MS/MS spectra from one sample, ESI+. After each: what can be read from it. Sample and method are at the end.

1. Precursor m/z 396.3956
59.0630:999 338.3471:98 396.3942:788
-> Tentative composition C24H50N3O+. Another ion of the same compound would help confirm this. Much of the strong signal is not assigned to this ion. Observed at 4.5 min.

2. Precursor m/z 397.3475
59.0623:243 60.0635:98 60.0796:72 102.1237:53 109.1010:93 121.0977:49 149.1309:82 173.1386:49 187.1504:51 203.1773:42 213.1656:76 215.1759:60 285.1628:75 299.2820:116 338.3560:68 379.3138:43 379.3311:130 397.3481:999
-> Tentative composition C28H45O+. Observed at 4.5 min.

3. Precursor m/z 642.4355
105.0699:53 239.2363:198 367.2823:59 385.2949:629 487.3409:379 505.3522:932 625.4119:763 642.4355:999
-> Ranked ion formulas (unconfirmed): C38H60NO7+ 0.58. If C38H60NO7+: main product ions: 625.4119 C38H57O7+, 505.3522 C30H49O6+, 487.3409 C30H47O5+, 385.2949 C22H41O5+, 367.2823 C22H39O4+, 239.2363 C16H31O+, 105.0699 C8H9+. Precursor loses NH3 to 625.4119. Observed at 4.6 min.

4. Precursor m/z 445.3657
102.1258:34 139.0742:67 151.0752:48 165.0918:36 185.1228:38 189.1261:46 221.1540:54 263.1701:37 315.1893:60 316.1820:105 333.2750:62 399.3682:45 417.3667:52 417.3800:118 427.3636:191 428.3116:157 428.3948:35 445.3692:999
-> Tentative composition C29H49O3+. This scan alone may not settle the call. Observed at 4.9 min.

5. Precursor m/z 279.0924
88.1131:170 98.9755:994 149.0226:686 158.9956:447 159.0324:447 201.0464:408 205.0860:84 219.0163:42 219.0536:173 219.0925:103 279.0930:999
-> Likely metal adduct ion. Estimated probability 0.56. Observed at 4.8 min.

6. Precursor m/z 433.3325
57.0720:91 71.0866:142[C5H11+] 85.1053:213 88.1145:139 127.1465:77 127.1529:125 141.1555:29 141.1672:44 149.0233:670[C8H5O3+] 155.0694:77[C8H11O3+] 167.0368:128 275.1639:297[C17H23O3+] 293.1788:106 307.1887:152[C18H27O4+] 350.1941:69 355.9797:47 433.3344:999[C27H45O4+ precursor]
-> The ion is C27H45O4+. This scan alone may not settle the call. Estimated probability 0.93. Observed at 5.0 min.

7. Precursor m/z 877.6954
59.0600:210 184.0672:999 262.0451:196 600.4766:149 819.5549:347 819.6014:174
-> Tentative composition C48H98N2O9P+. This scan alone may not settle the call. Observed at 4.5 min.

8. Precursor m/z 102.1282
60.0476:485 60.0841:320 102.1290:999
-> Tentative composition C6H16N+. Possibly formed in the source. Observed at 4.7 min.

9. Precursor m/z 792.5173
184.0722:44[C5H15NO4P+] 310.2707:58 385.2740:321 601.5235:19[C39H69O4+] 602.5276:40 603.5212:97 607.5094:25 648.4936:25 651.5320:181 707.5580:23 734.5605:150 734.5869:73 774.5239:18 775.5189:19 775.5339:29 792.5252:999[C44H75NO9P+ precursor]
-> A weak lead: PS 38:5, C44H76NO10P, [M+H-H2O]+. Another ion of the same compound would help confirm this. Estimated probability 0.51. Observed at 5.4 min.

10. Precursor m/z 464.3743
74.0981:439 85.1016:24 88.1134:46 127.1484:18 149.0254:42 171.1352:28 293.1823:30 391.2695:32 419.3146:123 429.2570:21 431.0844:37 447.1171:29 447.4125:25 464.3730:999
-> Tentative composition C28H50NO4+. This scan alone may not settle the call. Observed at 4.7 min.

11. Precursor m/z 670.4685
119.0861:178[C9H11+] 267.2689:42[C18H35O+] 413.3260:128[C24H45O5+] 515.3771:100[C32H51O5+] 533.3824:179[C32H53O6+] 653.4388:999[C40H61O7+] 670.4652:678[C40H64NO7+ precursor]
-> C40H64NO7+; most likely C40H60O7 as [M+NH4]+. No structure assigned. Estimated probability 0.79. Observed at 5.4 min.
Candidates for C40H60O7 [M+NH4]+, with the chance of each: CCCCCCCCCCCCCCCCCC(=O)OCC(O)C1OC(c2ccc(C)cc2)OC2COC(c3ccc(C)cc3)OC21 0.30; CCCCCCCCCCCCCCCCCC(=O)OCC(O)C1OC(c2ccc(C)c(C)c2)OC2COC(c3ccccc3)OC21 (in silico) 0.03; CCCCCCCCCCCCCCCC(=O)OCC(O)C1OC(c2ccc(CC)cc2)OC2COC(c3ccc(CC)cc3)OC21 (in silico) 0.03; other 0.64

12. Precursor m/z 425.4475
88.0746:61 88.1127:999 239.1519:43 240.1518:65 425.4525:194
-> Ranked ion formulas (unconfirmed): C27H57N2O+ 0.31. Small ions: 88.1127 C5H14N+, 88.0746 C4H10NO+. Observed at 4.5 min.

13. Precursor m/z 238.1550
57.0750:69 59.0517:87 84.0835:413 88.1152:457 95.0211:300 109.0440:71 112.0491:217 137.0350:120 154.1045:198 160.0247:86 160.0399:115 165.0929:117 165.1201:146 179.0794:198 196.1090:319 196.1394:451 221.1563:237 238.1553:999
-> Precursor loses C3H6 to 196.1090. Small ions: 112.0491 C4H6N3O+. Observed at 4.8 min.

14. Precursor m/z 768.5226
203.1793:18[C15H23+] 279.2679:26[C19H35O+] 287.2429:18 310.2738:104[C19H36NO2+] 361.2746:388[C23H37O3+] 408.2491:62 528.2822:24 577.5262:17 579.5228:88 583.5088:53[C39H67O3+] 627.5228:39 709.4913:17 750.4964:64 768.5198:999[C42H75NO9P+ precursor]
-> A weak lead: PS O-36:5, C42H74NO9P, [M+H]+. Estimated probability 0.54. Observed at 5.5 min.

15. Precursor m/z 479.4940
88.1134:999[C5H14N+] 89.1168:226 479.4944:445[C31H63N2O+ precursor]
-> The ion is C31H63N2O+. This scan alone may not settle the call. Estimated probability 0.93. Observed at 5.2 min.

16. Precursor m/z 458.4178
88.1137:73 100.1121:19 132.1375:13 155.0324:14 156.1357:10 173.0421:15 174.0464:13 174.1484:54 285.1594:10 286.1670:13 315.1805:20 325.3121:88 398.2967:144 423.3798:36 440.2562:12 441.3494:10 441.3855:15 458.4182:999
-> Precursor loses H2O + NH3 to 423.3798. Small ions: 132.1375 C7H18NO+, 100.1121 C6H14N+. Observed at 4.9 min.

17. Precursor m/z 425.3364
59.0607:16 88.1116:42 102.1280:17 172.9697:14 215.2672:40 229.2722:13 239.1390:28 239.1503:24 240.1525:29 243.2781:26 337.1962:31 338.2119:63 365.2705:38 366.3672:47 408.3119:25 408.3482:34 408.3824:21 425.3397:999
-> Precursor loses NH3 to 408.3119. Small ions: 102.1280 C6H16N+, 88.1116 C5H14N+, 59.0607 C2H7N2+. Observed at 5.1 min.

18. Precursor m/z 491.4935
58.0661:19[C3H8N+] 83.0865:33[C6H11+] 100.1123:417[C6H14N+] 101.0736:21 101.1153:180 123.1155:19[C9H15+] 149.0226:25 317.3171:26 352.3656:34 418.4046:103[C28H52NO+] 474.4593:25 474.4802:21 491.4951:999[C32H63N2O+ precursor]
-> C32H63N2O+; most likely C32H62N2O as [M+H]+. No structure assigned. Estimated probability 0.81. Observed at 5.5 min.
Candidates for C32H62N2O [M+H]+, with the chance of each: CCCCCCCCC=CCCCCCCCCCCCCC(=O)NC1CC(C)(C)NC(C)(C)C1 (in silico) 0.13; other 0.87

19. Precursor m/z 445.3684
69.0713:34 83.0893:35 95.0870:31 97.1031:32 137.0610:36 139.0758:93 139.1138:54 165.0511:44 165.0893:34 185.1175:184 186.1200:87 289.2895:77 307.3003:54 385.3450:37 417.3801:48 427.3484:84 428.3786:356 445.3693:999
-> Precursor loses C2H4O2 to 385.3450. Small ions: 95.0870 C7H11+, 69.0713 C5H9+. Observed at 5.5 min.

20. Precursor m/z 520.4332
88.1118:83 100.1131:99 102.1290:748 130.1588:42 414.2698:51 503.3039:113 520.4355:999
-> Small ions: 130.1588 C8H20N+, 102.1290 C6H16N+, 100.1131 C6H14N+, 88.1118 C5H14N+. Observed at 4.7 min.

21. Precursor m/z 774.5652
184.0731:999[C5H15NO4P+] 756.5541:746[C42H79NO8P+]
-> Probably PC 34:2;O, C42H80NO9P, as [M+H]+. Estimated probability 0.74. Observed at 4.6 min.

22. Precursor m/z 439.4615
85.1008:71[C6H13+] 88.1133:938[C5H14N+] 89.0647:40 102.1268:43[C6H16N+] 151.0389:42 239.1388:66 287.1664:43 352.3547:145[C23H46NO+] 379.2922:200 439.4628:999[C28H59N2O+ precursor]
-> C28H59N2O+; most likely C28H59N2O as [M]+. No structure assigned. Estimated probability 0.73. Observed at 5.2 min.

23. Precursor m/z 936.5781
184.0732:79[C5H15NO4P+] 751.5645:636 878.5688:999[C52H81NO8P+] 936.5813:662[C54H83NO10P+ precursor]
-> Probably PS 48:12, C54H82NO10P, as [M+H]+. Estimated probability 0.84. Observed at 5.5 min.

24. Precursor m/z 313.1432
91.0541:726[C7H7+] 149.0225:999[C8H5O3+] 205.0849:307[C12H13O3+] 254.1299:40 271.9402:42 296.2065:55 313.1473:434[C19H21O4+ precursor]
-> [M+H]+ of C19H20O4; probably Benzyl butyl phthalate, CCCCOC(=O)c1ccccc1C(=O)OCc1ccccc1 or a near isomer. Likely class: Benzene and substituted derivatives. Estimated probability 0.81. Observed at 4.8 min.
Candidates for C19H20O4 [M+H]+, with the chance of each: Benzyl butyl phthalate, CCCCOC(=O)c1ccccc1C(=O)OCc1ccccc1 0.45; other 0.55

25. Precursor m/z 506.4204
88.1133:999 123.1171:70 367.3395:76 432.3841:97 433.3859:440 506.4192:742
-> Small ions: 123.1171 C9H15+, 88.1133 C5H14N+. Observed at 4.9 min.

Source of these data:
Species: Mus musculus
Sample metadata: health: diabetic; genotype: db/db; material: retina; enos background: +/+
Title: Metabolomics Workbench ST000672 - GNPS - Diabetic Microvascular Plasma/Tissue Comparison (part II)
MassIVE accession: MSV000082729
